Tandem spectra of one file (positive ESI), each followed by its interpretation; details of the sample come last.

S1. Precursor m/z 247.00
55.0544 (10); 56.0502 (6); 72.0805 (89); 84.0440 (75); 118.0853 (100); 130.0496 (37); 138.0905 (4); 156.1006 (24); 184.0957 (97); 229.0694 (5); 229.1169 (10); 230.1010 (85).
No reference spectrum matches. No confident formula. Fragments with one fitting formula: 84.0440 C4H6NO+, 55.0544 C4H7+. Eluted at 3.1 min.

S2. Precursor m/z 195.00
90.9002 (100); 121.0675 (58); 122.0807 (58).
Reads as inorganic or metal-containing ion. A better scan would help confirm this. Eluted at 3.1 min.

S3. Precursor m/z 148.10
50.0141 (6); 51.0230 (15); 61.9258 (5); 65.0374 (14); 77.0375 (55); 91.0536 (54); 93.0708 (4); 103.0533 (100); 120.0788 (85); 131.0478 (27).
Reads as inorganic or metal-containing ion. A better scan would help confirm this. Eluted at 3.1 min.

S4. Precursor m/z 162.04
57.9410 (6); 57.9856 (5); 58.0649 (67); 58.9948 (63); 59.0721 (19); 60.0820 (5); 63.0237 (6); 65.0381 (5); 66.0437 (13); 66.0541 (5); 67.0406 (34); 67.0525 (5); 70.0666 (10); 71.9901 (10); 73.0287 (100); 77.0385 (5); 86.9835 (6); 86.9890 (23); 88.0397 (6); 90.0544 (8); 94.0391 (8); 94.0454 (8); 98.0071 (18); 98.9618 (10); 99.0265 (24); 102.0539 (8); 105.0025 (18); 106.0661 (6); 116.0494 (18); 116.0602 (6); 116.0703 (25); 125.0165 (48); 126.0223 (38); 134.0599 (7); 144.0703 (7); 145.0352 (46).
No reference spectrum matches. No confident formula. Fragments with one fitting formula: 88.0397 C3H6NO2+, 73.0287 C3H5O2+, 58.0649 C3H8N+. Eluted at 2.9 min.

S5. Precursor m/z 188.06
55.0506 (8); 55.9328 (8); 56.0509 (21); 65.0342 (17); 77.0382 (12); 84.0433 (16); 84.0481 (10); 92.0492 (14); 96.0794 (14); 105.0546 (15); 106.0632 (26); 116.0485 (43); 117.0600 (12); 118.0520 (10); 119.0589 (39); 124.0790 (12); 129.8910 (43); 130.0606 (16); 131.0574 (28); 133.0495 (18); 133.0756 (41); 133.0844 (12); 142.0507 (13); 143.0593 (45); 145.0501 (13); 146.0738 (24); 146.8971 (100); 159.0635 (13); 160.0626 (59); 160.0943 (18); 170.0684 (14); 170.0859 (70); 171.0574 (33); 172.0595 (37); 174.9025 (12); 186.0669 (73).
Reads as inorganic or metal-containing ion. A better scan would help confirm this. Eluted at 2.9 min.

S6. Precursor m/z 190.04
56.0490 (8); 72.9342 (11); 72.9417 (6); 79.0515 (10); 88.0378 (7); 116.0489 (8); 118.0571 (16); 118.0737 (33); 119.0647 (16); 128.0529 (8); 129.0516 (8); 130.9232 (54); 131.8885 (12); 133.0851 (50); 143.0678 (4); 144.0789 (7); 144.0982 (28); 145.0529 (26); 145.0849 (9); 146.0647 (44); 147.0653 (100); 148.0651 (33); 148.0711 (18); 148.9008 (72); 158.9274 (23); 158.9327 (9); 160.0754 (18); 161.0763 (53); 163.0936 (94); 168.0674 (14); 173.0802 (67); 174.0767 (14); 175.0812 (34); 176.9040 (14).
Reads as inorganic or metal-containing ion. A better scan would help confirm this. Eluted at 2.9 min.

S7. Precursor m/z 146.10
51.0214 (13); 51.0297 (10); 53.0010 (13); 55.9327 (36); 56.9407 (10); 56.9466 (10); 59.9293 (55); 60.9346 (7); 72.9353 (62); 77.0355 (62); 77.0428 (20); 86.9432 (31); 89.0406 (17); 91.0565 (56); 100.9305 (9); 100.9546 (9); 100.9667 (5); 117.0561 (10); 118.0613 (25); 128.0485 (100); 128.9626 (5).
Reads as inorganic or metal-containing ion. A better scan would help confirm this. Eluted at 3.0 min.

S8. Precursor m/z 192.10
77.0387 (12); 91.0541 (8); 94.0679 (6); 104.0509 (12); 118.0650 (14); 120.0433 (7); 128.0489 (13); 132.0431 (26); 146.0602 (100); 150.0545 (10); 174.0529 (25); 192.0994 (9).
Reads as inorganic or metal-containing ion. A better scan would help confirm this. Eluted at 3.0 min.

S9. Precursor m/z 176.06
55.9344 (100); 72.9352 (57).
Reads as inorganic or metal-containing ion. A better scan would help confirm this. Eluted at 3.0 min.

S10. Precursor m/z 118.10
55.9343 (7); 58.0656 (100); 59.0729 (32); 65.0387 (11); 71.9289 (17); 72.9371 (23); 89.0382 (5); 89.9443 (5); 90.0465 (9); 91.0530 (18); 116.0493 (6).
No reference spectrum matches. No confident formula. Eluted at 3.1 min.

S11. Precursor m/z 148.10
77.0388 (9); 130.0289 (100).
Reads as inorganic or metal-containing ion. A better scan would help confirm this. The spectrum may be mixed. Eluted at 3.0 min.

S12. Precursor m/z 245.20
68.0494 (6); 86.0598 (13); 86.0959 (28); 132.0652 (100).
Reads as inorganic or metal-containing ion. A better scan would help confirm this. Eluted at 3.0 min.

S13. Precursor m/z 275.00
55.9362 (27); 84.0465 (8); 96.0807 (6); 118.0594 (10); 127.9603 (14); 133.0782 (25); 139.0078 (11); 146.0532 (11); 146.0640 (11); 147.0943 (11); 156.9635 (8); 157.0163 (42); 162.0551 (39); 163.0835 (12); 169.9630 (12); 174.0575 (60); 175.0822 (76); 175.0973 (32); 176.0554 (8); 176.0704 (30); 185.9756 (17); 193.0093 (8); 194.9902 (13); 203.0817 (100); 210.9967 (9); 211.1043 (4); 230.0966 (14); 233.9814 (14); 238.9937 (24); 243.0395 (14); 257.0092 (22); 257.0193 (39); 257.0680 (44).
Reads as inorganic or metal-containing ion. A better scan would help confirm this. The spectrum may be mixed. Eluted at 3.0 min.

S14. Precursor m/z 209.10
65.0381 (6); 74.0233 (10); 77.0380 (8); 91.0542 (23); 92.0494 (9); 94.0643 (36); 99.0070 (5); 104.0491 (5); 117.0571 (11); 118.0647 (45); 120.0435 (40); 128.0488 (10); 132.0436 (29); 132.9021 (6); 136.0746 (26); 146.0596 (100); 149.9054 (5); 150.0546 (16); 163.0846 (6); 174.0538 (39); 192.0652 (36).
Reads as inorganic or metal-containing ion. A better scan would help confirm this. Eluted at 3.0 min.

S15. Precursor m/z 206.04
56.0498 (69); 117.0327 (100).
Reads as siloxane background ion. A better scan would help confirm this. Eluted at 3.1 min.

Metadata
Source: Mus musculus
Acquired on: ABI Sciex 5600 TripleTOF
Material: serum
Treatment: none (chow diet)
Genotype: Ahr heterozygous (Ahr+/-)
Sample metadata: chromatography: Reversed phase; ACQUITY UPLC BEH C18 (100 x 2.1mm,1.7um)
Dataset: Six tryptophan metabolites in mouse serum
